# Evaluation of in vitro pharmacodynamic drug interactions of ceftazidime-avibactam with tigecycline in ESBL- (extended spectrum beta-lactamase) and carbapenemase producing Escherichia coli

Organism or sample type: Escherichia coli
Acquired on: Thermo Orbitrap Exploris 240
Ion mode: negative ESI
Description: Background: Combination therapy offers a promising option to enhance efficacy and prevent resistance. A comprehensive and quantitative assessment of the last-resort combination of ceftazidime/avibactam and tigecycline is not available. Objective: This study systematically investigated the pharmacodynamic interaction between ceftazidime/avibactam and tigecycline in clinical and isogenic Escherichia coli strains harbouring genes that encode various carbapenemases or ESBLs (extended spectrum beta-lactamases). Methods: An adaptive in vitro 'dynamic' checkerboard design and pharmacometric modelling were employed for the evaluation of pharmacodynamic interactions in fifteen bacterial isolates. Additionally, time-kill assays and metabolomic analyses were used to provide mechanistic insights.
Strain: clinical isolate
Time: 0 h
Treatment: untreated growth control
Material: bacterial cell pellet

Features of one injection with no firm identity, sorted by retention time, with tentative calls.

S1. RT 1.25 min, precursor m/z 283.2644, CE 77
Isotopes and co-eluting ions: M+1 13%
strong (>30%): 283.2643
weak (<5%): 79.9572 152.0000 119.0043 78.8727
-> The ion is C18H35O2-.

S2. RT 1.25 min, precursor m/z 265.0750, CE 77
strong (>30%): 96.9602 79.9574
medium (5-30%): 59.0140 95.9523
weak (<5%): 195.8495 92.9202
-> Ion formula probably C10H17O6S-. Estimated probability 0.72. The spectrum may be mixed.
Annotated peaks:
  59.0140: C2H3O2-
  96.9602: HO4S- (loss of C10H16O2)

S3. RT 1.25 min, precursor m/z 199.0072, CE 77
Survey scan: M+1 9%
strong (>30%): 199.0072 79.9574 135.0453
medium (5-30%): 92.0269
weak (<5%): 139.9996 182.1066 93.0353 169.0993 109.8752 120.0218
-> Likely 4-acetylbenzenesulfonic acid, CC(=O)c1ccc(S(=O)(=O)O)cc1 (C8H8O4S, [M-H]-). Class: Organooxygen compounds. Estimated probability 0.72.
Annotated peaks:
  92.0269: C6H4O-•
  93.0353: C6H5O- (loss of C2H2O3S)
  135.0453: C8H7O2- (loss of O2S)
  199.0072: precursor
Structure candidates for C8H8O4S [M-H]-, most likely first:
  4-acetylbenzenesulfonic acid, CC(=O)c1ccc(S(=O)(=O)O)cc1 0.72
  other 0.28

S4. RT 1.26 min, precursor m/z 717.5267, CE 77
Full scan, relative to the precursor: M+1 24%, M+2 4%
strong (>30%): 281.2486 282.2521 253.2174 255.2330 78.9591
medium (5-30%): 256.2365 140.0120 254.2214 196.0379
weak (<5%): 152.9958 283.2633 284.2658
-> Probably PE 34:1, C39H76NO8P, as [M-H]-. What was isolated is the M+1 isotope of that ion. Estimated probability 0.79.

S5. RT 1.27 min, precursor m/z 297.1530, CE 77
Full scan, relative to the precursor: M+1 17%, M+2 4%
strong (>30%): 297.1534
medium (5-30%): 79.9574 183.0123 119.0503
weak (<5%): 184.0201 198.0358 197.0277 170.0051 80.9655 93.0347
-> Tentatively 4-decan-3-ylbenzenesulfonic acid, CCCCCCCC(CC)c1ccc(S(=O)(=O)O)cc1 or a related isomer (C16H26O3S, [M-H]-). Class: Benzene and substituted derivatives. Estimated probability 0.51.
Annotated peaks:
  119.0503: C8H7O- (loss of C8H18O2S)
  183.0123: C8H7O3S- (loss of C8H18)
  184.0201: C8H8O3S-•
  197.0277: C9H9O3S- (loss of C7H16)
  297.1534: precursor
Structure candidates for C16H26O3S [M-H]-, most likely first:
  4-decan-3-ylbenzenesulfonic acid, CCCCCCCC(CC)c1ccc(S(=O)(=O)O)cc1 0.26
  4-decan-5-ylbenzenesulfonic acid, CCCCCC(CCCC)c1ccc(S(=O)(=O)O)cc1 0.13
  C10-LAS, CCCCCCC(CCC)c1ccc(S(=O)(=O)O)cc1 0.10
  4-decan-2-ylbenzenesulfonic acid, CCCCCCCCC(C)c1ccc(S(=O)(=O)O)cc1 0.09
  other 0.42

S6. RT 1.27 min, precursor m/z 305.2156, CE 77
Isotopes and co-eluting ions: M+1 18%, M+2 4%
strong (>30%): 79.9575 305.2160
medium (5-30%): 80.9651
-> [M-H]- of C16H34O3S; probably 1-Hexadecanesulfonic acid, CCCCCCCCCCCCCCCCS(=O)(=O)O or a near isomer. Class: Organic sulfonic acids and derivatives. Estimated probability 0.80.
Annotated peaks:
  80.9651: HO3S-
  305.2160: precursor
Structure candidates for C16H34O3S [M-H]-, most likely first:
  1-Hexadecanesulfonic acid, CCCCCCCCCCCCCCCCS(=O)(=O)O 0.80
  other 0.20

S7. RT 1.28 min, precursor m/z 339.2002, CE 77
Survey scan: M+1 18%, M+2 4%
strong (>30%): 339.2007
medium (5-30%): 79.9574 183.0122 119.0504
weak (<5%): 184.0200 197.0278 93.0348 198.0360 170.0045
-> Reads as calcium adduct ion (CaC13H35N2O3S-). Estimated probability 0.50.

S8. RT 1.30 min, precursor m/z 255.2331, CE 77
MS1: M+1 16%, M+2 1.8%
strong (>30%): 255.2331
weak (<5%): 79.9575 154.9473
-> The ion is C16H31O2-. This scan alone may not settle the call.

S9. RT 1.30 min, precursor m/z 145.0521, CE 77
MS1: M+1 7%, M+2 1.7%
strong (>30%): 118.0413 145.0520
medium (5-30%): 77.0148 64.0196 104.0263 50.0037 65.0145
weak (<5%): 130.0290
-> The ion is C7H5N4-. This scan alone may not settle the call. Estimated probability 0.98.
Annotated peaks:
  50.0037: C3N- (loss of C4H5N3)
  64.0196: C4H2N- (loss of C3H3N3)
  65.0145: C3HN2- (loss of C4H4N2)
  77.0148: C4HN2- (loss of C3H4N2)
  118.0413: C6H4N3- (loss of HCN)
  145.0520: precursor

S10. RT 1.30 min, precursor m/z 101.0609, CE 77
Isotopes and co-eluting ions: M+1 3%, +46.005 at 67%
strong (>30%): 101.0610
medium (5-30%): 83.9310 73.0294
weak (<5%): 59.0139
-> C5H9O2-; most likely C5H10O2 as [M-H]-. No structure assigned. Estimated probability 0.98.
Annotated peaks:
  59.0139: C2H3O2- (loss of C3H6)
  73.0294: C3H5O2- (loss of C2H4)
  101.0610: precursor
Structure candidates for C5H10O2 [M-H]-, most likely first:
  2-methylbutanoate, CCC(C)C(=O)O 0.34
  Pivalic acid, CC(C)(C)C(=O)O 0.09
  Ethyl propionate, CCOC(=O)CC 0.06
  other 0.51

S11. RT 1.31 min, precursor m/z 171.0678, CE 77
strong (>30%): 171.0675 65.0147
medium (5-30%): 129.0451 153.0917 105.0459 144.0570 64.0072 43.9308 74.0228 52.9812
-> C9H7N4-; most likely C9H8N4 as [M-H]-. No structure assigned. Estimated probability 0.71. The spectrum may be mixed.
Annotated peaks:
  64.0072: C3N2-•
  65.0147: C3HN2- (loss of C6H6N2)
  105.0459: C6H5N2- (loss of C3H2N2)
  129.0451: C8H5N2- (loss of CH2N2)
  144.0570: C8H6N3- (loss of HCN)
  171.0675: precursor

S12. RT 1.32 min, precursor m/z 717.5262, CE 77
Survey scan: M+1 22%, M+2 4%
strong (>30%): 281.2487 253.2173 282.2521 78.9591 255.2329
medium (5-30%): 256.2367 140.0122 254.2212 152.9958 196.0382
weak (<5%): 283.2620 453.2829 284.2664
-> Probably PE 34:1, C39H76NO8P, as [M-H]-. What was isolated is the M+1 isotope of that ion. Estimated probability 0.79.

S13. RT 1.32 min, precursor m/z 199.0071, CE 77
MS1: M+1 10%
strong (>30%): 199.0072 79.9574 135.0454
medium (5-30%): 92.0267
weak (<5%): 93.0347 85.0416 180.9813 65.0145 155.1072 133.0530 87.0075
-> Likely 4-acetylbenzenesulfonic acid, CC(=O)c1ccc(S(=O)(=O)O)cc1 (C8H8O4S, [M-H]-). Class: Organooxygen compounds. Estimated probability 0.72.
Annotated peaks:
  92.0267: C6H4O-•
  93.0347: C6H5O- (loss of C2H2O3S)
  135.0454: C8H7O2- (loss of O2S)
  199.0072: precursor
Structure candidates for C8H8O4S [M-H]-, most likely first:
  4-acetylbenzenesulfonic acid, CC(=O)c1ccc(S(=O)(=O)O)cc1 0.72
  other 0.28

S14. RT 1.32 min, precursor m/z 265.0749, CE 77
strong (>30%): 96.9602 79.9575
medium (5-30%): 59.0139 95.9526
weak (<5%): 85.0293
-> Ion formula probably C10H17O6S-. Estimated probability 0.72. The spectrum may be mixed.
Annotated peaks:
  59.0139: C2H3O2-
  96.9602: HO4S- (loss of C10H16O2)

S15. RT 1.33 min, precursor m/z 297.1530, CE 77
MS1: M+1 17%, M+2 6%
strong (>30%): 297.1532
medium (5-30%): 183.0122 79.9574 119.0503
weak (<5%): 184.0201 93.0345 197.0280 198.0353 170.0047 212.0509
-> Tentatively 4-decan-3-ylbenzenesulfonic acid, CCCCCCCC(CC)c1ccc(S(=O)(=O)O)cc1 or a related isomer (C16H26O3S, [M-H]-). Class: Benzene and substituted derivatives. Estimated probability 0.51.
Annotated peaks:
  93.0345: C6H5O-
  119.0503: C8H7O- (loss of C8H18O2S)
  183.0122: C8H7O3S- (loss of C8H18)
  297.1532: precursor
Structure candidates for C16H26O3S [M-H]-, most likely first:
  4-decan-3-ylbenzenesulfonic acid, CCCCCCCC(CC)c1ccc(S(=O)(=O)O)cc1 0.26
  4-decan-5-ylbenzenesulfonic acid, CCCCCC(CCCC)c1ccc(S(=O)(=O)O)cc1 0.13
  C10-LAS, CCCCCCC(CCC)c1ccc(S(=O)(=O)O)cc1 0.10
  4-decan-2-ylbenzenesulfonic acid, CCCCCCCCC(C)c1ccc(S(=O)(=O)O)cc1 0.09
  other 0.42

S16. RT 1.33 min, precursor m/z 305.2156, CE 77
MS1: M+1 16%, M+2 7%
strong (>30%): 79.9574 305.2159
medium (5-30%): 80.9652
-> [M-H]- of C16H34O3S; probably 1-Hexadecanesulfonic acid, CCCCCCCCCCCCCCCCS(=O)(=O)O or a near isomer. Estimated probability 0.80.
Annotated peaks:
  80.9652: HO3S-
  305.2159: precursor
Structure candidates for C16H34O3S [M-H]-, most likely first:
  1-Hexadecanesulfonic acid, CCCCCCCCCCCCCCCCS(=O)(=O)O 0.80
  other 0.20

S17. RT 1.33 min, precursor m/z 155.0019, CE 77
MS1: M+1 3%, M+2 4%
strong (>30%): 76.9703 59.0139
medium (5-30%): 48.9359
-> Reads as inorganic or metal-containing ion. Estimated probability 0.80.

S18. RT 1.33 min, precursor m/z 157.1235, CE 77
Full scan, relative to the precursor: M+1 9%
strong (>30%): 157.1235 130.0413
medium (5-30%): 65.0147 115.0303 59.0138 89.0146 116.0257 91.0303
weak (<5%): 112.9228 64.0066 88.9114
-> C9H17O2-; most likely C9H18O2 as [M-H]-. No structure assigned.

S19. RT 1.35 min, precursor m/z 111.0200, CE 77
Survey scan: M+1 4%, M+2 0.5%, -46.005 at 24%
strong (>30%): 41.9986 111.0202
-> The ion is C4H3N2O2-. This scan alone may not settle the call. Estimated probability 0.98.
Annotated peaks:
  41.9986: CNO- (loss of C3H3NO)
  111.0202: precursor
